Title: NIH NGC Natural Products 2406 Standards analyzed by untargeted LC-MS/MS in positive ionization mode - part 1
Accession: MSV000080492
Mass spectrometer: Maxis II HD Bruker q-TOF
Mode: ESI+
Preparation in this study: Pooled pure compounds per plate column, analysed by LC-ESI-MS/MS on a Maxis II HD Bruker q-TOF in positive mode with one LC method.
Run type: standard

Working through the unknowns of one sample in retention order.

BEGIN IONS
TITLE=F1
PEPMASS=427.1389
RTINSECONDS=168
191.0708 3 C11H11O3+
251.0716 3 C16H11O3+
264.0400 3
265.0493 4 C16H9O4+
266.0593 2
279.0637 11 C17H11O4+
280.0697 6
292.0726 3
293.0484 6
307.0630 6 C18H11O5+
308.0644 5
309.0740 6 C18H13O5+
311.0962 4
321.0755 8 C19H13O5+
322.0776 5
323.0916 2 C19H15O5+
327.0855 9 C18H15O6+
334.0863 4
335.0905 2 C20H15O5+ (loss of C3H8O3)
337.1071 3 C20H17O5+ (loss of C3H6O3)
339.0851 2 C19H15O6+ (loss of C4H8O2)
349.1079 6 C21H17O5+ (loss of C2H6O3)
352.0957 4
353.0980 2 C20H17O6+ (loss of C3H6O2)
363.0879 4 C21H15O6+ (loss of C2H8O2)
367.1180 21 C21H19O6+ (loss of C2H4O2)
368.1176 3
377.1041 2 C22H17O6+ (loss of CH6O2)
381.0980 9 C21H17O7+ (loss of C2H6O)
395.1149 21 C22H19O7+ (loss of CH4O)
396.1203 28
397.0942 5 C21H17O8+ (loss of C2H6)
397.1254 8
409.1305 2 C23H21O7+ (loss of H2O)
412.1126 3
427.1402 100 precursor
END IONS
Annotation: C23H23O8+; most likely C23H22O8 as [M+H]+. No structure assigned. Class: Isoflavonoids.
Structure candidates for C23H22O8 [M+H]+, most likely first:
  0.12 COc1cc2c(cc1OC)-c1c(oc3c4c(ccc3c1=O)OC(C(C)(O)CO)C4)CO2 (in silico)
  0.88 something else

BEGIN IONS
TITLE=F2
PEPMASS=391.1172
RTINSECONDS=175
119.0450 8
130.0401 8
147.0433 41 C9H7O2+
148.0448 9
175.0396 8 C10H7O3+
176.0448 11
191.0703 63 C11H11O3+
198.0661 7
200.0477 7
201.0540 7 C12H9O3+
211.0724 7
257.0862 6
277.0801 9
288.0773 12
289.0876 7 C19H13O3+
290.0919 10
291.0682 9 C18H11O4+
301.0818 6
305.0871 7
307.1324 8 C20H19O3+ (loss of C3O3)
309.8727 9
316.0722 13
317.0828 22 C20H13O4+ (loss of C3H6O2)
319.0963 23 C20H15O4+ (loss of C3H4O2)
320.1049 6
330.0857 8
331.0925 25
345.0765 13 C21H13O5+ (loss of C2H6O)
347.0842 10
359.0886 24 C22H15O5+ (loss of CH4O)
360.0973 36
363.0540 8
363.1248 92 C22H19O5+ (loss of CO)
364.1264 22
373.1171 7
391.1176 100 precursor
END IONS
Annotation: C23H19O6+; most likely C23H18O6 as [M+H]+. No structure assigned. A better scan would help confirm this.
Structure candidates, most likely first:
  0.46 COc1cc2c(cc1OC)-c1c(oc3c4c(ccc3c1=O)OC(C)(C)C=C4)C2=O as [M+H]+
  0.07 C=C(C)C1Cc2c(ccc3c2OC2C(O)Oc4cc(OC)c(OC)cc4C2(O)C3=O)O1 as [M+H-2H2O]+
  0.47 something else

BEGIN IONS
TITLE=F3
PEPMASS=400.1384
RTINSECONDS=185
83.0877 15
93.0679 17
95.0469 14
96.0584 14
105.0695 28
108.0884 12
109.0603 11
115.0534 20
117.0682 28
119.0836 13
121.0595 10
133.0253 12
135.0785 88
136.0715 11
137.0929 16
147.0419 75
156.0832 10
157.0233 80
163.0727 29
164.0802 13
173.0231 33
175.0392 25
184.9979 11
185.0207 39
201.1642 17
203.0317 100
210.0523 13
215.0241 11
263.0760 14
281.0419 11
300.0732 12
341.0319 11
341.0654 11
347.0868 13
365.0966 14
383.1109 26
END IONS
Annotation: Ion formula C21H22NO7+; adduct and structure open.
